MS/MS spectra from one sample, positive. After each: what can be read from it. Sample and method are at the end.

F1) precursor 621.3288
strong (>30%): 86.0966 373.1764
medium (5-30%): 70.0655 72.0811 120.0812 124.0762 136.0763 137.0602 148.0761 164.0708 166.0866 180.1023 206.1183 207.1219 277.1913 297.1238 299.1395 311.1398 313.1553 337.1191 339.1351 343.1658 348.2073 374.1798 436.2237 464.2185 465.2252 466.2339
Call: Best ion formula, uncertain: C34H45N4O7+. Retention time: 3.3 min.
Assigned peaks: 70.0655 C4H8N+ | 72.0811 C4H10N+ | 86.0966 C5H12N+ | 120.0812 C8H10N+ | 124.0762 C7H10NO+ | 136.0763 C8H10NO+ | 137.0602 C8H9O2+ | 148.0761 C9H10NO+ | 164.0708 C9H10NO2+ | 166.0866 C9H12NO2+ | 180.1023 C10H14NO2+ | 206.1183 C12H16NO2+ | 277.1913 C16H25N2O2+ | 297.1238 C17H17N2O3+ | 299.1395 C17H19N2O3+ | 311.1398 C18H19N2O3+ | 313.1553 C18H21N2O3+ | 337.1191 C19H17N2O4+ | 339.1351 C19H19N2O4+ | 343.1658 C19H23N2O4+ | 348.2073 C22H26N3O+ | 373.1764 C20H25N2O5+ | 436.2237 C25H30N3O4+ | 464.2185 C26H30N3O5+ | 466.2339 C26H32N3O5+

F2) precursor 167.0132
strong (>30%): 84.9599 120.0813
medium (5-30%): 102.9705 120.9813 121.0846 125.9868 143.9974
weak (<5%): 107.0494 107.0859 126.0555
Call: Probably not a sample metabolite as such: calcium adduct ion, CaC5H7N2O2+. This scan alone may not settle the call. Retention time: 3.3 min.

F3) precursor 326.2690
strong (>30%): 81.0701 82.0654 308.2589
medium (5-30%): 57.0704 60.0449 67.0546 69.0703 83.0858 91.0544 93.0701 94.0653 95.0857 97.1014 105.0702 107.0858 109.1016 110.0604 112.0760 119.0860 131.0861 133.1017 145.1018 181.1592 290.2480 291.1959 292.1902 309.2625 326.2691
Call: A weak lead: SPB 19:3;O3, C19H35NO3, [M+H]+. Retention time: 3.3 min.
Assigned peaks: 57.0704 C4H9+ | 60.0449 C2H6NO+ | 67.0546 C5H7+ | 69.0703 C5H9+ | 81.0701 C6H9+ | 82.0654 C5H8N+ | 83.0858 C6H11+ | 91.0544 C7H7+ | 93.0701 C7H9+ | 94.0653 C6H8N+ | 95.0857 C7H11+ | 97.1014 C7H13+ | 105.0702 C8H9+ | 107.0858 C8H11+ | 109.1016 C8H13+ | 110.0604 C6H8NO+ | 112.0760 C6H10NO+ | 119.0860 C9H11+ | 131.0861 C10H11+ | 133.1017 C10H13+ | 145.1018 C11H13+ | 181.1592 C12H21O+ | 290.2480 C19H32NO+ | 308.2589 C19H34NO2+ | 326.2691 C19H36NO3+ precursor

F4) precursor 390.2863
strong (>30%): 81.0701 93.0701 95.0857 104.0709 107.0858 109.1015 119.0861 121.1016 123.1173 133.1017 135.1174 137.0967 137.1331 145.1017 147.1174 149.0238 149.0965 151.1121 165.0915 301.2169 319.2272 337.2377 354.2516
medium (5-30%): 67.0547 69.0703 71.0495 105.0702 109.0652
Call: Best ion formula, uncertain: C20H40NO6+. Retention time: 3.3 min.
Assigned peaks: 67.0547 C5H7+ | 69.0703 C5H9+ | 71.0495 C4H7O+ | 81.0701 C6H9+ | 93.0701 C7H9+ | 95.0857 C7H11+ | 105.0702 C8H9+ | 107.0858 C8H11+ | 109.0652 C7H9O+ | 109.1015 C8H13+ | 119.0861 C9H11+ | 123.1173 C9H15+ | 133.1017 C10H13+ | 135.1174 C10H15+ | 137.0967 C9H13O+ | 137.1331 C10H17+ | 145.1017 C11H13+ | 147.1174 C11H15+ | 149.0238 C8H5O3+ | 149.0965 C10H13O+ | 151.1121 C10H15O+ | 165.0915 C10H13O2+ | 301.2169 C20H29O2+ | 319.2272 C20H31O3+ | 337.2377 C20H33O4+

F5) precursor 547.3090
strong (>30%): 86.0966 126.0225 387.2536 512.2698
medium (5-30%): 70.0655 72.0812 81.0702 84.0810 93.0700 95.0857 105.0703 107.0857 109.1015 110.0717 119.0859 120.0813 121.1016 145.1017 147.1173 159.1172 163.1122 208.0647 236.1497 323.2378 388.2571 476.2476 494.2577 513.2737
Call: Low-mass fragments fit 163.1122 C11H15O+, 159.1172 C12H15+, 147.1173 C11H15+, 145.1017 C11H13+, 120.0813 C8H10N+, 119.0859 C9H11+, 110.0717 C5H8N3+, 109.1015 C8H13+, 107.0857 C8H11+, 105.0703 C8H9+, 95.0857 C7H11+, 93.0700 C7H9+, 86.0966 C5H12N+, 84.0810 C5H10N+, 81.0702 C6H9+, 72.0812 C4H10N+, 70.0655 C4H8N+. Retention time: 3.3 min.

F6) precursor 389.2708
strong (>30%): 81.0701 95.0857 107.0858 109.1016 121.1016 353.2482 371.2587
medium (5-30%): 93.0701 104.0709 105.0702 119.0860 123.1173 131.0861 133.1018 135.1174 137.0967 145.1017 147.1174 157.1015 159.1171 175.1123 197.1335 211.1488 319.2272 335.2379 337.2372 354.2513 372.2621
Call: Best ion formula, uncertain: C24H37O4+. This scan alone may not settle the call. Retention time: 3.3 min.
Assigned peaks: 81.0701 C6H9+ | 93.0701 C7H9+ | 95.0857 C7H11+ | 105.0702 C8H9+ | 107.0858 C8H11+ | 109.1016 C8H13+ | 119.0860 C9H11+ | 123.1173 C9H15+ | 131.0861 C10H11+ | 133.1018 C10H13+ | 135.1174 C10H15+ | 137.0967 C9H13O+ | 145.1017 C11H13+ | 147.1174 C11H15+ | 157.1015 C12H13+ | 159.1171 C12H15+ | 175.1123 C12H15O+ | 197.1335 C15H17+ | 211.1488 C16H19+ | 319.2272 C20H31O3+ | 335.2379 C24H31O+ | 337.2372 C20H33O4+ | 353.2482 C24H33O2+ | 371.2587 C24H35O3+

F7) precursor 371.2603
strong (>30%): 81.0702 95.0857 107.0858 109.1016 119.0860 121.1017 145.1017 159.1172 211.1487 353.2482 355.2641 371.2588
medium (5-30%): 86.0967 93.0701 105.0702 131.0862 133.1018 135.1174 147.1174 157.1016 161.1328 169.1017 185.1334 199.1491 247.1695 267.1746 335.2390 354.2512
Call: Precursor loses 2 H2O to 335.2390. Low-mass fragments fit 169.1017 C13H13+, 161.1328 C12H17+, 159.1172 C12H15+, 157.1016 C12H13+, 147.1174 C11H15+, 145.1017 C11H13+, 135.1174 C10H15+, 133.1018 C10H13+, 131.0862 C10H11+, 119.0860 C9H11+, 109.1016 C8H13+, 107.0858 C8H11+, 105.0702 C8H9+, 95.0857 C7H11+, 93.0701 C7H9+, 86.0967 C5H12N+, 81.0702 C6H9+. Retention time: 3.3 min.

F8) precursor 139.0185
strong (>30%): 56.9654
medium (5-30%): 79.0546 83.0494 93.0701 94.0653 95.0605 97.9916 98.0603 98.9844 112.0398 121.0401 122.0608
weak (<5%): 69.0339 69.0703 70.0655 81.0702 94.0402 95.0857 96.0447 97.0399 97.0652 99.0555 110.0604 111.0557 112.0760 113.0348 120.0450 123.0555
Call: Unassigned. Retention time: 3.3 min.

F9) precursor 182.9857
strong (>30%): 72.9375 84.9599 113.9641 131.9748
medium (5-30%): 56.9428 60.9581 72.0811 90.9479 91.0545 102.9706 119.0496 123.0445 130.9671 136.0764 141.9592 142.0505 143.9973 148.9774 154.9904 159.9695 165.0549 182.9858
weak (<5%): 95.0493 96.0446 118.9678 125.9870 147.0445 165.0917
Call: Likely inorganic or metal-containing ion. Retention time: 3.4 min.

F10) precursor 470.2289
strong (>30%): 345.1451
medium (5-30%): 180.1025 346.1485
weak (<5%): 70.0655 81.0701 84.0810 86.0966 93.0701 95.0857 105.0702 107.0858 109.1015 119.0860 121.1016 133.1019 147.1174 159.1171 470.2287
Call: Ranked ion formulas (unconfirmed): C25H32N3O6+ (score 0.56, explains 90%). Top candidate: [M+H]+ of C25H31N3O6. If C25H32N3O6+: assigned ions: 345.1451 C18H21N2O5+, 180.1025 C10H14NO2+. Retention time: 3.4 min.

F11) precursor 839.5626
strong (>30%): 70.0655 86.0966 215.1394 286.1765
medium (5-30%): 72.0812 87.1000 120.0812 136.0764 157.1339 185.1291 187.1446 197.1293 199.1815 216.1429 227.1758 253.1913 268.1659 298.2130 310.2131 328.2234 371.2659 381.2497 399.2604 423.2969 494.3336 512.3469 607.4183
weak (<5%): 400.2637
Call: Best ion formula, uncertain: C41H75N8O10+. Retention time: 3.4 min.
Assigned peaks: 70.0655 C4H8N+ | 72.0812 C4H10N+ | 86.0966 C5H12N+ | 120.0812 C8H10N+ | 136.0764 C8H10NO+ | 157.1339 C8H17N2O+ | 185.1291 C9H17N2O2+ | 187.1446 C9H19N2O2+ | 197.1293 C10H17N2O2+ | 199.1815 C11H23N2O+ | 215.1394 C10H19N2O3+ | 227.1758 C12H23N2O2+ | 253.1913 C14H25N2O2+ | 268.1659 C13H22N3O3+ | 286.1765 C13H24N3O4+ | 298.2130 C15H28N3O3+ | 310.2131 C16H28N3O3+ | 328.2234 C16H30N3O4+ | 371.2659 C18H35N4O4+ | 512.3469 C25H46N5O6+

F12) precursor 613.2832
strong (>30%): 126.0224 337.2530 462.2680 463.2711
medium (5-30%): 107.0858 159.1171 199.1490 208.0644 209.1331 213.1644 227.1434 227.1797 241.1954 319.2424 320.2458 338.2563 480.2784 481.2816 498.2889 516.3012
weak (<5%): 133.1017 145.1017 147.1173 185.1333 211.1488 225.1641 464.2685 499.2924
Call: The ion is C26H49N2O10S2+. Class: Steroids and steroid derivatives. Retention time: 3.4 min.
Assigned peaks: 107.0858 C8H11+ | 126.0224 C2H8NO3S+ | 133.1017 C10H13+ | 147.1173 C11H15+ | 159.1171 C12H15+ | 185.1333 C14H17+ | 199.1490 C15H19+ | 208.0644 C7H14NO4S+ | 211.1488 C16H19+ | 213.1644 C16H21+ | 225.1641 C17H21+ | 227.1434 C16H19O+ | 227.1797 C17H23+ | 241.1954 C18H25+ | 516.3012 C26H46NO7S+

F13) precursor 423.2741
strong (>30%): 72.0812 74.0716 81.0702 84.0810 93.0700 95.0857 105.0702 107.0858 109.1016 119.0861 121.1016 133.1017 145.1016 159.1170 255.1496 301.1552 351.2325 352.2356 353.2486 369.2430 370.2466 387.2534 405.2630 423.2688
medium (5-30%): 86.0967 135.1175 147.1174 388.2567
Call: Precursor loses H2O to 405.2630, 2 H2O to 387.2534, 3 H2O to 369.2430. Low-mass fragments fit 159.1170 C12H15+, 147.1174 C11H15+, 145.1016 C11H13+, 135.1175 C10H15+, 133.1017 C10H13+, 119.0861 C9H11+, 109.1016 C8H13+, 107.0858 C8H11+, 105.0702 C8H9+, 95.0857 C7H11+, 93.0700 C7H9+, 86.0967 C5H12N+, 84.0810 C5H10N+, 81.0702 C6H9+, 74.0716 C2H8N3+, 72.0812 C4H10N+. Retention time: 3.4 min.

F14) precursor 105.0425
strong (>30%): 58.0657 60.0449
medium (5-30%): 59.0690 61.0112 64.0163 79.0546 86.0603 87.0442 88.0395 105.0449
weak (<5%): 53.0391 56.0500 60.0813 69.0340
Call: The ion is C4H6N2Na+. Another ion of the same compound would help confirm this. Much of the strong signal is not assigned to this ion. Retention time: 3.4 min.

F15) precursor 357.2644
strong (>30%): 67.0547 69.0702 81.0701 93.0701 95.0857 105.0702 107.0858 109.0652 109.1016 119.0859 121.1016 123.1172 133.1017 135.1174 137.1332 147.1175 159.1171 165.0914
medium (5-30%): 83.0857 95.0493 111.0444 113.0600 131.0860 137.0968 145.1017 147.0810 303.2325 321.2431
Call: Precursor loses 2 H2O to 321.2431, 3 H2O to 303.2325. Low-mass fragments fit 147.1175 C11H15+, 145.1017 C11H13+, 137.1332 C10H17+, 137.0968 C9H13O+, 135.1174 C10H15+, 133.1017 C10H13+, 131.0860 C10H11+, 123.1172 C9H15+, 119.0859 C9H11+, 113.0600 C6H9O2+, 111.0444 C6H7O2+, 109.1016 C8H13+, 109.0652 C7H9O+, 107.0858 C8H11+, 105.0702 C8H9+, 95.0857 C7H11+, 95.0493 C6H7O+, 93.0701 C7H9+, 83.0857 C6H11+, 81.0701 C6H9+, 69.0702 C5H9+, 67.0547 C5H7+. Retention time: 3.4 min.

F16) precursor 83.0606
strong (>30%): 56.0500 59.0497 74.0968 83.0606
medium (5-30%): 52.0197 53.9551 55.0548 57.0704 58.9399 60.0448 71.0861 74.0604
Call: [M+H]+ of C4H6N2; best candidate, uncertain: Fomepizole, Cc1cn[nH]c1. Retention time: 3.4 min.

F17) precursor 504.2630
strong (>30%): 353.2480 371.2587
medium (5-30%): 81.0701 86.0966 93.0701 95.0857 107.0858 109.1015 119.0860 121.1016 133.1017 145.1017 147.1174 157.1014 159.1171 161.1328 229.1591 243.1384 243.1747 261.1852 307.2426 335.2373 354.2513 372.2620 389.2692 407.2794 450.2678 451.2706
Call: The ion is C24H42NO8S+. Retention time: 3.5 min.

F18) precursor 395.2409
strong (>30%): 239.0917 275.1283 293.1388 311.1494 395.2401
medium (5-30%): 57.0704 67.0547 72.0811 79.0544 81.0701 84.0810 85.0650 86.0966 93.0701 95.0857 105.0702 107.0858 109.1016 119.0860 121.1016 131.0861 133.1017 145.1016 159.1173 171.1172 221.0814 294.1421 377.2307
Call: Precursor loses H2O to 377.2307. Low-mass fragments fit 171.1172 C13H15+, 159.1173 C12H15+, 145.1016 C11H13+, 133.1017 C10H13+, 131.0861 C10H11+, 119.0860 C9H11+, 109.1016 C8H13+, 107.0858 C8H11+, 105.0702 C8H9+, 95.0857 C7H11+, 93.0701 C7H9+, 86.0966 C5H12N+, 85.0650 C5H9O+, 84.0810 C5H10N+, 81.0701 C6H9+, 79.0544 C6H7+, 72.0811 C4H10N+, 67.0547 C5H7+, 57.0704 C4H9+. Retention time: 3.5 min.

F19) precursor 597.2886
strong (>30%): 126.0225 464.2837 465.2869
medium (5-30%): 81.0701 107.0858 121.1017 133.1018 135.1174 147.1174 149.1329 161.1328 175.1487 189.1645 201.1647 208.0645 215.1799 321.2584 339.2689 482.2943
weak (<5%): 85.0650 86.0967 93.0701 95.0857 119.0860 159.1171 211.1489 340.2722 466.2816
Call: The ion is C26H49N2O9S2+. Retention time: 3.5 min.

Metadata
Source: Mus musculus
MS platform: Q Exactive
Preparation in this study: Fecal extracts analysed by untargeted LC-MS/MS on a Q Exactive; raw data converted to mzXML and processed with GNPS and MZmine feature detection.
This injection: material: feces
Study: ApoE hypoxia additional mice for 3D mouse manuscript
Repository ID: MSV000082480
